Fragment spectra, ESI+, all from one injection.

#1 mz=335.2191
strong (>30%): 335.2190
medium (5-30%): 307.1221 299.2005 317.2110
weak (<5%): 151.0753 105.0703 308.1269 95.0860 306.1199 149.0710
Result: Best ion formula, uncertain: C18H32NaO4+. tR 289 s.

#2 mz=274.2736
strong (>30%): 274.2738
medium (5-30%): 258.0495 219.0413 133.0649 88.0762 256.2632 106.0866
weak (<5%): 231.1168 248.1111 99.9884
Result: Ion formula C16H36NO2+; adduct and structure open. tR 278 s.

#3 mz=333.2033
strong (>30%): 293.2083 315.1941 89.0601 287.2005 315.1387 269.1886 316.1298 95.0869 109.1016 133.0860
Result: Losses from the precursor: H2O to 315.1941, CH2O2 + H2O to 269.1886. Candidate ion formulas, none certain: C15H29N2O6+, score 0.63; C18H30NaO4+, score 0.24. Top candidate: [M+H]+ of C15H28N2O6. Assuming C15H29N2O6+: fragments: 315.1941 C15H27N2O5+, 133.0860 C6H13O3+, 109.1016 C8H13+, 89.0601 C4H9O2+. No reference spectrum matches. tR 314 s.

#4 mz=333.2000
strong (>30%): 253.1948 [C19H25+ (loss of H4N2OS)] 271.2053 [C19H27O+ (loss of H2N2S)] 333.2033 [C19H29N2OS+ precursor]
medium (5-30%): 254.1981 272.2086 95.0859 [C7H11+] 317.2105 299.2001 119.0856 [C9H11+]
weak (<5%): 197.1323 [C15H17+ (loss of C4H12N2OS)]
Result: Best ion formula, uncertain: C19H29N2OS+. Estimated probability 0.53. tR 306 s.
Structure candidates for C19H28N2OS [M+H]+, most likely first: 0.14 CC12CCC3C(CCC4CC(O)CCC43C)C1Cc1snnc12; 0.86 other

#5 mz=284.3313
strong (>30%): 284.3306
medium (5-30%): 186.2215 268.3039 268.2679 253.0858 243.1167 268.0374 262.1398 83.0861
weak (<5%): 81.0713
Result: Best ion formula, uncertain: C19H42N+. tR 285 s.

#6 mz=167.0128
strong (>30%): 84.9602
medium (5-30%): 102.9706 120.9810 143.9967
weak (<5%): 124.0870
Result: Likely calcium adduct ion: CaC5H7N2O2+. Estimated probability 0.89. tR 277 s.

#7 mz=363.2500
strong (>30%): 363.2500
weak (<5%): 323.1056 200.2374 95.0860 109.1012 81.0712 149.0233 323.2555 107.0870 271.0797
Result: Ion formula C20H36NaO4+; adduct and structure open. A better scan would help confirm this. tR 325 s.

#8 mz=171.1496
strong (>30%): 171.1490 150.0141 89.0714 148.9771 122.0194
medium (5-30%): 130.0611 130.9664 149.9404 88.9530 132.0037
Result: Best ion formula, uncertain: C9H19N2O+. The call may need more than this one scan. Much of the strong signal is not assigned to this ion. tR 279 s.

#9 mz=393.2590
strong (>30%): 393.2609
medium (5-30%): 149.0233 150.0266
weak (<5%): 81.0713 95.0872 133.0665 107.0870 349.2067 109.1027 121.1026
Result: Formula: undetermined. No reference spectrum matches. tR 302 s.

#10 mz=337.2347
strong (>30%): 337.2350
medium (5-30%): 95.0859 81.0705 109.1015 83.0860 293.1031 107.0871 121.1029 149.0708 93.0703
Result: Ion formula C18H34NaO4+; adduct and structure open. A better scan would help confirm this. tR 308 s.

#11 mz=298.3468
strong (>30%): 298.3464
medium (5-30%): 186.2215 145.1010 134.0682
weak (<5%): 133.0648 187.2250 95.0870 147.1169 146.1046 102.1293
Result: Ion formula C20H44N+; adduct and structure open. tR 277 s.

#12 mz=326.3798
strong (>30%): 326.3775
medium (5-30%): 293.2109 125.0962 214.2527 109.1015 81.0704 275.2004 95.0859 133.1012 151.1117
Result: Best ion formula, uncertain: C22H48N+. A better scan would help confirm this. tR 308 s.

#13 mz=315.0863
strong (>30%): 315.0858 [C17H15O6+ precursor] 300.0624 [C16H12O6+•]
medium (5-30%): 301.0659 268.2994 149.0596 [C9H9O2+ (loss of C8H6O4)]
weak (<5%): 279.2315 299.0536
Result: Tentatively Ermanin, COc1ccc(-c2oc3cc(O)cc(O)c3c(=O)c2OC)cc1 or a related isomer (C17H14O6, [M+H]+). Estimated probability 0.63. tR 279 s.
Structure candidates for C17H14O6 [M+H]+, most likely first: 0.05 Ermanin, COc1ccc(-c2oc3cc(O)cc(O)c3c(=O)c2OC)cc1; 0.05 Jaranol, COc1cc(O)c2c(=O)c(OC)c(-c3ccc(O)cc3)oc2c1; 0.05 Flavone + 2O + 2MeO, COc1c(-c2ccccc2)oc2c(OC)c(O)cc(O)c2c1=O; 0.85 other

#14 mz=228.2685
strong (>30%): 228.2683 [C15H34N+ precursor]
medium (5-30%): 116.1435 [C7H18N+ (loss of C8H16)]
weak (<5%): 202.2163 95.0860 109.1016 212.2010 117.1469 148.0869 83.0869
Result: Ion formula C15H34N+; adduct and structure open. A better scan would help confirm this. Estimated probability 0.95. tR 286 s.

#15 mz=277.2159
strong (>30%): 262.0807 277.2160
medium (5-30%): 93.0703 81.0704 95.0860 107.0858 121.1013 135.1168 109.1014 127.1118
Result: Ion formula C18H29O2+; adduct and structure open. tR 292 s.

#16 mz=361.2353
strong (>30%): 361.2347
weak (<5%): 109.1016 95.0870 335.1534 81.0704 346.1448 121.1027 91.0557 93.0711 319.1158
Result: Best ion formula, uncertain: C20H34NaO4+. A better scan would help confirm this. tR 314 s.

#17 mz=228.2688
strong (>30%): 228.2684 [C15H34N+ precursor]
medium (5-30%): 116.1436 [C7H18N+ (loss of C8H16)]
weak (<5%): 148.0868 95.0860 117.1469 109.1015 163.9425 81.0712 189.1155
Result: Ion formula C15H34N+; adduct and structure open. Likely class: Organonitrogen compounds. A better scan would help confirm this. Estimated probability 0.97. tR 281 s.

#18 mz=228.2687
strong (>30%): 228.2683 [C15H34N+ precursor]
medium (5-30%): 116.1436 [C7H18N+ (loss of C8H16)]
weak (<5%): 109.1014 95.0860 148.0865 117.1469 163.9399 189.1156 175.1500 81.0711
Result: Ion formula C15H34N+; adduct and structure open. Likely class: Organonitrogen compounds. A better scan would help confirm this. Estimated probability 0.98. tR 275 s.

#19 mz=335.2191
strong (>30%): 335.2189 [C18H32NaO4+ precursor]
weak (<5%): 201.1635 [C15H21+ (loss of C3H11NaO4)] 317.2089 [C18H30NaO3+ (loss of H2O)] 89.0602 149.0709 320.0907 109.1024 [C8H13+] 93.0712 81.0711 320.1261
Result: Best ion formula, uncertain: C18H32NaO4+. Estimated probability 0.74. tR 282 s.

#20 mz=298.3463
strong (>30%): 298.3465 [C20H44N+ precursor]
medium (5-30%): 186.2215 [C12H28N+ (loss of C8H16)] 282.0528
weak (<5%): 95.0859 187.2249 81.0704 214.2526 [C14H32N+ (loss of C6H12)] 253.1947 102.1280 [C6H16N+ (loss of C14H28)] 109.1014
Result: Best ion formula, uncertain: C20H44N+. Estimated probability 0.78. tR 305 s.

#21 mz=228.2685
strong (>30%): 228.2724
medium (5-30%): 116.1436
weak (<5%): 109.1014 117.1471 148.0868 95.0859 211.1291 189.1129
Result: Fragments with one fitting formula: 116.1436 C7H18N+. Candidate ion formulas, none certain: C15H34N+, score 0.76. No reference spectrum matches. tR 327 s.

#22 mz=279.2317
strong (>30%): 149.0232 95.0859 [C7H11+ (loss of C11H20O2)] 81.0704 [C6H9+ (loss of C12H22O2)] 109.1014 [C8H13+ (loss of C10H18O2)] 169.1221 [C10H17O2+ (loss of C8H14)] 83.0860 [C6H11+ (loss of C12H20O2)] 123.1169 [C9H15+ (loss of C9H16O2)] 97.1015 [C7H13+ (loss of C11H18O2)] 279.2314 [C18H31O2+ precursor]
medium (5-30%): 121.1012 [C9H13+ (loss of C9H18O2)]
Result: Ion formula C18H31O2+; adduct and structure open. Likely class: Fatty Acyls. Estimated probability 1.00. tR 326 s.

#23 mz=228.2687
strong (>30%): 228.2684 [C15H34N+ precursor]
medium (5-30%): 116.1435 [C7H18N+ (loss of C8H16)]
weak (<5%): 95.0858 117.1470 148.0870 109.1014 83.0860 [C6H11+ (loss of C9H23N)] 81.0704 202.2173
Result: Ion formula C15H34N+; adduct and structure open. A better scan would help confirm this. Estimated probability 0.98. tR 292 s.

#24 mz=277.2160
strong (>30%): 277.2161 [C18H29O2+ precursor] 262.0809 81.0705 [C6H9+ (loss of C12H20O2)] 95.0860 [C7H11+ (loss of C11H18O2)] 93.0703 [C7H9+ (loss of C11H20O2)] 121.1013 [C9H13+ (loss of C9H16O2)] 135.1169 [C10H15+ (loss of C8H14O2)] 149.1325 [C11H17+ (loss of C7H12O2)] 107.0859 [C8H11+ (loss of C10H18O2)] 109.1015 [C8H13+ (loss of C10H16O2)]
Result: Ion formula C18H29O2+; adduct and structure open. Estimated probability 1.00. tR 303 s.

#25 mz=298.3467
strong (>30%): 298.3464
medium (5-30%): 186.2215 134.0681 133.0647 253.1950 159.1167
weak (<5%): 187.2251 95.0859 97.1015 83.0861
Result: Best ion formula, uncertain: C20H44N+. tR 282 s.

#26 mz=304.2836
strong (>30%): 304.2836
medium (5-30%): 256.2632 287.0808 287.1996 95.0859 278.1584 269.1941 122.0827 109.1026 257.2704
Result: Best ion formula, uncertain: C17H38NO3+. A better scan would help confirm this. tR 285 s.

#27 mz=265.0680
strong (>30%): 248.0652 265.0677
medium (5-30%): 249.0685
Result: Candidate ion formulas, none certain: C17H13OS+, score 0.53; C11H14NaO6+, score 0.08. Top candidate: [M+H]+ of C17H12OS. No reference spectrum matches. tR 280 s.

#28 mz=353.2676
strong (>30%): 261.2211 [C18H29O+ (loss of C3H8O3)] 95.0860 [C7H11+] 81.0705 [C6H9+] 93.0703 [C7H9+] 107.0859 [C8H11+] 121.1014 [C9H13+] 243.2107 [C18H27+ (loss of C3H10O4)] 230.1399 149.1324 [C11H17+] 135.1168 [C10H15+]
Result: A weak lead: MG 18:3, C21H36O4, [M+H]+. Estimated probability 0.56. tR 299 s.

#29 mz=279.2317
strong (>30%): 95.0859 [C7H11+ (loss of C11H20O2)] 81.0704 [C6H9+ (loss of C12H22O2)] 109.1014 [C8H13+ (loss of C10H18O2)] 264.0964 279.2314 [C18H31O2+ precursor]
medium (5-30%): 123.1170 [C9H15+ (loss of C9H16O2)] 135.1168 [C10H15+ (loss of C8H16O2)] 121.1013 [C9H13+ (loss of C9H18O2)] 137.1324 [C10H17+ (loss of C8H14O2)] 93.0703 [C7H9+ (loss of C11H22O2)]
Result: Probably FA 18:3, C18H30O2, as [M+H]+. Estimated probability 0.83. tR 309 s.

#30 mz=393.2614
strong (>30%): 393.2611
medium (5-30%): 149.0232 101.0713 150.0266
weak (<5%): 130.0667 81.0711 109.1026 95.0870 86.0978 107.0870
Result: Fragments with one fitting formula: 101.0713 C4H9N2O+. Formula: undetermined. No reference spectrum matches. tR 310 s.

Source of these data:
Source given for the study: Homo sapiens
Instrument: Q Exactive
Preparation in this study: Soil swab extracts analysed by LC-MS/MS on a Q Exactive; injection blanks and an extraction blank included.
Health: post rupture
Treatment: corpse decomposition
Setting: pine forest
Material: soil beneath corpse left hip
Time: 10 days since placement
Data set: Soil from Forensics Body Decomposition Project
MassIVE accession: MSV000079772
